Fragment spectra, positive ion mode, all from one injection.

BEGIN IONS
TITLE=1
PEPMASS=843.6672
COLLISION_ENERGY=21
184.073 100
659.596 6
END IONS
[M+H]+ of PC 40:2, C48H92NO8P. What was isolated is the M+1 isotope of that ion. Observed at 9.0 min.

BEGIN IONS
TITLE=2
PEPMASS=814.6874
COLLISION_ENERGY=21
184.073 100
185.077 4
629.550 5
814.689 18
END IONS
[M+H]+ of SM 42:2;O2, C47H93N2O6P. What was isolated is the M+1 isotope of that ion. Observed at 9.1 min.

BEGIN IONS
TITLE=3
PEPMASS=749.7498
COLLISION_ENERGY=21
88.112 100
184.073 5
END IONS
Candidate ion formulas, none certain: C48H97N2O3+ 0.49. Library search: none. Observed at 9.1 min.

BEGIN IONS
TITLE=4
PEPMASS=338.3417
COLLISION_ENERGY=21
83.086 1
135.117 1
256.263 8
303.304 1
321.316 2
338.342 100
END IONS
Ion C22H44NO+, likely [M+H]+ of C22H43NO; structure open. Observed at 9.1 min.
Peaks:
- 83.086: C6H11+
- 135.117: C10H15+
- 256.263: C16H34NO+
- 303.304: C22H39+
- 321.316: C22H41O+
- 338.342: C22H44NO+ (precursor)
Chance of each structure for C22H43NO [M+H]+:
- N-cyclohexylhexadecanamide, CCCCCCCCCCCCCCCC(=O)NC1CCCCC1 (11%)
- not listed (89%)

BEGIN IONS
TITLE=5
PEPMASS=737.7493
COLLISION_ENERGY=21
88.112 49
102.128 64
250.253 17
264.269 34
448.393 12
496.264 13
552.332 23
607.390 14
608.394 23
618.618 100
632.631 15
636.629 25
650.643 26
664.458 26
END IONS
Candidate ion formulas, none certain: C47H97N2O3+ 0.46. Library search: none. Observed at 9.1 min.

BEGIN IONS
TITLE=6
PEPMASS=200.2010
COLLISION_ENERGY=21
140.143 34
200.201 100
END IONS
Ion C12H26NO+, likely [M+H]+ of C12H25NO; structure open. Observed at 9.1 min.
Peaks:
- 140.143: C9H18N+
- 200.201: C12H26NO+ (precursor)

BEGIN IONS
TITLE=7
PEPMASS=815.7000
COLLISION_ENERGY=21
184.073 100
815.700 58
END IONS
Ion C47H96N2O6P+, likely [M+H]+ of C47H95N2O6P; structure open. Likely class: Sphingolipids. Observed at 9.1 min.
Peaks:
- 184.073: C5H15NO4P+
- 815.700: C47H96N2O6P+ (precursor)

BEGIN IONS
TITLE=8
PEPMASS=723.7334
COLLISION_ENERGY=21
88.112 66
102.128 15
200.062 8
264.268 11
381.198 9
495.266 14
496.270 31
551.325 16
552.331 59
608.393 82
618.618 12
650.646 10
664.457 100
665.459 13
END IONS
No formula scored well. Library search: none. The spectrum may be mixed. Observed at 9.1 min.

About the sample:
Species: Homo sapiens; human cytomegalovirus
MS platform: Thermo Orbitrap Exploris 240
Study design: Human foreskin fibroblasts infected with HCMV were treated with the viral DNA synthesis inhibitor phosphonoacetic acid or water vehicle. The study tests whether late viral gene expression is required for the increase in phosphatidylcholine lipids seen in infection.
Strain: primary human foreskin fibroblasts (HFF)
Time: 72 hours post infection
Method: positive mode, reversed phase C18
Dose: 100 ug/mL
Treatment: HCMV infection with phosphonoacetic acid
Material: cultured primary fibroblast cells
Study: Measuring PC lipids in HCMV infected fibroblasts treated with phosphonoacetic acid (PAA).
